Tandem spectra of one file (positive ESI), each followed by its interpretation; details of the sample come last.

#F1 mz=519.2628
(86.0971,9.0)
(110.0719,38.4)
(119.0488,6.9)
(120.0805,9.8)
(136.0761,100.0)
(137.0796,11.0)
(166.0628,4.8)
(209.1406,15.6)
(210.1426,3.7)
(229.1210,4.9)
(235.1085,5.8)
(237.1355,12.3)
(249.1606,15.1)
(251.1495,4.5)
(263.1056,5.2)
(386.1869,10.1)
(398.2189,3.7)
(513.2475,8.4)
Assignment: By mass alone: 136.0761 C8H10NO+, 120.0805 C8H10N+, 86.0971 C5H12N+. Often a marker: 136.0761 (tyrosine immonium); isomers are possible. No confident formula. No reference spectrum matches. Retention time: 243 s.

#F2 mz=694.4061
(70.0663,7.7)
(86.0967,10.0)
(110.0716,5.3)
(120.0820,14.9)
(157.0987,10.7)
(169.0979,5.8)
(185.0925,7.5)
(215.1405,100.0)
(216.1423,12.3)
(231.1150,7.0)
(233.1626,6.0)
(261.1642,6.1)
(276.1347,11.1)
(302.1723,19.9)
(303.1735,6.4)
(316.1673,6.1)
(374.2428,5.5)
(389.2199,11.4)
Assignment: By mass alone: 169.0979 C8H13N2O2+, 110.0716 C5H8N3+, 86.0967 C5H12N+. No confident formula. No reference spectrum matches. Retention time: 286 s.

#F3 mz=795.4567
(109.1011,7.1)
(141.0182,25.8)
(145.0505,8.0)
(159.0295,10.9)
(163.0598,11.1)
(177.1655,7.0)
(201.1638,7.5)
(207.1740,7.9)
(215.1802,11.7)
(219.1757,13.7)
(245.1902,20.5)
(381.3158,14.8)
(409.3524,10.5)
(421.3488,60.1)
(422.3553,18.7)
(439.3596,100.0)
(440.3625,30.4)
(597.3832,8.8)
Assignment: Likely CC1(C)CC(=O)C2(C)CCC3(C)C(=CCC4C5(C)CCC(OC6OC(C(=O)O)C(O)C(O)C6OC6OC(CO)C(O)C(O)C6O)C(C)(CO)C5CCC43C)C2C1 or a close isomer (C42H66O14, [M+H]+). Retention time: 337 s.
Fragment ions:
  597.3832: C36H53O7+ loss of C6H14O7
  439.3596: C30H47O2+
  422.3553: C30H46O+•
  421.3488: C30H45O+
  381.3158: C27H41O+
  245.1902: C17H25O+
  219.1757: C15H23O+
  215.1802: C16H23+
  201.1638: C15H21+
  163.0598: C6H11O5+
  159.0295: C6H7O5+
  145.0505: C6H9O4+
  141.0182: C6H5O4+
  109.1011: C8H13+

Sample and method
Source: Mus musculus
MS platform: maXis
Material: feces
Time: day 15
Health: unhealthy (Salmonella infected)
Treatment: Salmonella infection
Extract: 50% methanol
Method: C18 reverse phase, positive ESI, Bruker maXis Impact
Sex: male
Project: SEED - Mouse Fecal Samples
